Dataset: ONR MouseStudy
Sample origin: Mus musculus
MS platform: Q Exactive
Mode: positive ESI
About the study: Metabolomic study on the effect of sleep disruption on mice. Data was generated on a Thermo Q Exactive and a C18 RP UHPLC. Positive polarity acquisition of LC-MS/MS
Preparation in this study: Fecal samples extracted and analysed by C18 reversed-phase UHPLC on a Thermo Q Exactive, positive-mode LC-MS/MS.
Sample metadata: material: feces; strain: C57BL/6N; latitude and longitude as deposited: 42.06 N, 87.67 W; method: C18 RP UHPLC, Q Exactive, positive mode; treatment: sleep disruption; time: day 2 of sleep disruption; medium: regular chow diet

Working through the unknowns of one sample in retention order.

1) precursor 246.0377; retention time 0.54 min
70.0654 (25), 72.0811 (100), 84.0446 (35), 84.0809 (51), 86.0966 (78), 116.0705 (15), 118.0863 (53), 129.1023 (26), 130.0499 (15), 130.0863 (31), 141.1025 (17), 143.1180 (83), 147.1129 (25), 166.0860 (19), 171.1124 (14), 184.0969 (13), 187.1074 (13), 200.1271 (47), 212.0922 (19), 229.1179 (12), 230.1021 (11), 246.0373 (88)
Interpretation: Ion formula C10H9NNaO5+; adduct and structure open. Another ion of the same compound would help confirm this. Some main peaks are unassigned, so the spectrum may be mixed.

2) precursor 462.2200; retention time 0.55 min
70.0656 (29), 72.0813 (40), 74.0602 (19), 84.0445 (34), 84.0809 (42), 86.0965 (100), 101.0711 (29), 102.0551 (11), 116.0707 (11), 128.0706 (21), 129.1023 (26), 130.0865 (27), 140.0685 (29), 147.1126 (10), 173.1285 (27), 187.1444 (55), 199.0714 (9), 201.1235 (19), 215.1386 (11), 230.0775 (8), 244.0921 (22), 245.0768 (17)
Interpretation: Best ion formula, uncertain: C18H32N5O9+. (p = 0.72).
Annotated peaks: 245.0768 = C9H13N2O6+; 244.0921 = C9H14N3O5+; 230.0775 = C8H12N3O5+; 215.1386 = C10H19N2O3+; 201.1235 = C9H17N2O3+; 199.0714 = C8H11N2O4+; 187.1444 = C9H19N2O2+; 173.1285 = C8H17N2O2+; 147.1126 = C6H15N2O2+; 140.0685 = C5H8N4O+•; 130.0865 = C6H12NO2+; 129.1023 = C6H13N2O+; 128.0706 = C6H10NO2+; 116.0707 = C5H10NO2+; 102.0551 = C4H8NO2+; 101.0711 = C4H9N2O+; 86.0965 = C5H12N+; 84.0809 = C5H10N+; 84.0445 = C4H6NO+; 74.0602 = C3H8NO+; 72.0813 = C4H10N+; 70.0656 = C4H8N+

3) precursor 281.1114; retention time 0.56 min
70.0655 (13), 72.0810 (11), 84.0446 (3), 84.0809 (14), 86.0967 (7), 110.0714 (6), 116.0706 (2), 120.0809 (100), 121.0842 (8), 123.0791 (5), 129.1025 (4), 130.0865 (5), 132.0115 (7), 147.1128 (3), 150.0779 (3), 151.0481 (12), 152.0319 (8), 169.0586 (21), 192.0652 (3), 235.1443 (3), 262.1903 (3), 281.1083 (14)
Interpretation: Tentatively H-phe-asp-oh, NC(Cc1ccccc1)C(=O)NC(CC(=O)O)C(=O)O or a related isomer (C13H16N2O5, [M+H]+). (p = 0.68).
Chance of each structure for C13H16N2O5 [M+H]+: H-phe-asp-oh, NC(Cc1ccccc1)C(=O)NC(CC(=O)O)C(=O)O 68%; none of these 32%
Annotated peaks: 130.0865 = C6H12NO2+; 120.0809 = C8H10N+; 86.0967 = C5H12N+; 84.0809 = C5H10N+; 72.0810 = C4H10N+; 70.0655 = C4H8N+

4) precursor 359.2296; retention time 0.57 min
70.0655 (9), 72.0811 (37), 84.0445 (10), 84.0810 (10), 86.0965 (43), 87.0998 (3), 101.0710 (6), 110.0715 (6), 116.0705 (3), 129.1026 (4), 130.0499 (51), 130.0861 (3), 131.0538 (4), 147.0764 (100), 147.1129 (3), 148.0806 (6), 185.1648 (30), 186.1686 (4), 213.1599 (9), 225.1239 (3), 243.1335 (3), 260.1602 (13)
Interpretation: Ion C16H31N4O5+, likely [M+H]+ of C16H30N4O5; structure open. (p = 0.99).
Chance of each structure for C16H30N4O5 [M+H]+: Val-Leu-Gln, CC(C)CC(NC(=O)C(N)C(C)C)C(=O)NC(CCC(N)=O)C(=O)O 21%; Val-Ile-Gln, CCC(C)C(NC(=O)C(N)C(C)C)C(=O)NC(CCC(N)=O)C(=O)O 12%; none of these 67%
Annotated peaks: 260.1602 = C11H22N3O4+ loss of C5H9NO; 213.1599 = C11H21N2O2+; 185.1648 = C10H21N2O+; 147.0764 = C5H11N2O3+; 130.0499 = C5H8NO3+; 110.0715 = C5H8N3+; 101.0710 = C4H9N2O+; 86.0965 = C5H12N+; 84.0810 = C5H10N+; 84.0445 = C4H6NO+; 72.0811 = C4H10N+; 70.0655 = C4H8N+

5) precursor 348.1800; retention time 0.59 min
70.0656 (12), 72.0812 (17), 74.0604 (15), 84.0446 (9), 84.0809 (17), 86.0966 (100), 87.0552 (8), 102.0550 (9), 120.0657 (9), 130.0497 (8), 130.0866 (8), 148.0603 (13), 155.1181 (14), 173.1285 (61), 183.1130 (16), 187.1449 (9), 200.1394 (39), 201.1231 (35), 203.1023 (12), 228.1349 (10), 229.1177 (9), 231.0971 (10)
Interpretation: Low-mass fragments fit 155.1181 C8H15N2O+, 130.0866 C6H12NO2+, 130.0497 C5H8NO3+, 120.0657 C4H10NO3+, 102.0550 C4H8NO2+, 87.0552 C3H7N2O+, 86.0966 C5H12N+, 84.0809 C5H10N+, 84.0446 C4H6NO+, 74.0604 C3H8NO+, 72.0812 C4H10N+, 70.0656 C4H8N+. Possible markers: 86.0966 (leucine or isoleucine immonium), 84.0809 (lysine or pipecolate immonium).

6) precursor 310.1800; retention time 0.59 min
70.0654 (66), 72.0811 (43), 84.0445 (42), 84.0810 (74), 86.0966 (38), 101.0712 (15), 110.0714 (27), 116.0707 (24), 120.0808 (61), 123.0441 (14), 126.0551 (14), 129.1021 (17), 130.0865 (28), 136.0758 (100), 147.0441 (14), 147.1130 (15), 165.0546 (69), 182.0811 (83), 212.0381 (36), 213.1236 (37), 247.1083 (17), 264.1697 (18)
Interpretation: Low-mass fragments fit 147.1130 C6H15N2O2+, 130.0865 C6H12NO2+, 126.0551 C6H8NO2+, 120.0808 C8H10N+, 116.0707 C5H10NO2+, 101.0712 C4H9N2O+, 86.0966 C5H12N+, 84.0810 C5H10N+, 84.0445 C4H6NO+, 72.0811 C4H10N+, 70.0654 C4H8N+. Possible markers: 120.0808 (phenylalanine immonium), 86.0966 (leucine or isoleucine immonium), 84.0810 (lysine or pipecolate immonium).

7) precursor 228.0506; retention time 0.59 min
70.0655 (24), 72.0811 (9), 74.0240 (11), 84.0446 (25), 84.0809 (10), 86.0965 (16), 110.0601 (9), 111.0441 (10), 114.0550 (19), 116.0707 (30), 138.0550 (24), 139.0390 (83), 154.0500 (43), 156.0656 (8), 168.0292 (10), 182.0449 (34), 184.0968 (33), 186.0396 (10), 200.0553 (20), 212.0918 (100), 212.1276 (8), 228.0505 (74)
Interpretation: Ion C9H10NO6+, likely [M+H]+ of C9H9NO6; structure open. (p = 0.77).
Annotated peaks: 228.0505 = precursor; 200.0553 = C8H10NO5+ loss of CO; 186.0396 = C7H8NO5+ loss of C2H2O; 182.0449 = C8H8NO4+ loss of CH2O2; 168.0292 = C7H6NO4+ loss of C2H4O2; 156.0656 = C7H10NO3+ loss of C2O3; 154.0500 = C7H8NO3+ loss of C2H2O3; 139.0390 = C7H7O3+ loss of C2H3NO3; 138.0550 = C7H8NO2+ loss of C2H2O4; 114.0550 = C5H8NO2+; 111.0441 = C6H7O2+; 110.0601 = C6H8NO+; 84.0446 = C4H6NO+; 74.0240 = C2H4NO2+

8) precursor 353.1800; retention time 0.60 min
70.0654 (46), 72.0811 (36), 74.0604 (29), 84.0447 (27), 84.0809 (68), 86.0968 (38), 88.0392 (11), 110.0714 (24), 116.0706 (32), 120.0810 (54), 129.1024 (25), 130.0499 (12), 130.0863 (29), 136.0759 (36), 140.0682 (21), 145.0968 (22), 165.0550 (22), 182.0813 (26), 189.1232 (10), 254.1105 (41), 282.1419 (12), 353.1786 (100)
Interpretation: Best ion formula, uncertain: C14H26N4NaO5+. Another ion of the same compound would help confirm this. (p = 0.57).
Annotated peaks: 353.1786 = precursor; 282.1419 = C11H21N3NaO4+ loss of C3H5NO; 254.1105 = C9H17N3NaO4+ loss of C5H9NO; 189.1232 = C8H17N2O3+; 182.0813 = C9H12NO3+; 165.0550 = C9H9O3+; 145.0968 = C6H13N2O2+; 140.0682 = C5H11NNaO2+; 136.0759 = C8H10NO+; 130.0863 = C6H12NO2+; 130.0499 = C5H8NO3+; 129.1024 = C6H13N2O+; 120.0810 = C8H10N+; 116.0706 = C5H10NO2+; 110.0714 = C5H8N3+; 88.0392 = C3H6NO2+; 86.0968 = C5H12N+; 84.0809 = C5H10N+; 84.0447 = C4H6NO+; 74.0604 = C3H8NO+; 72.0811 = C4H10N+; 70.0654 = C4H8N+
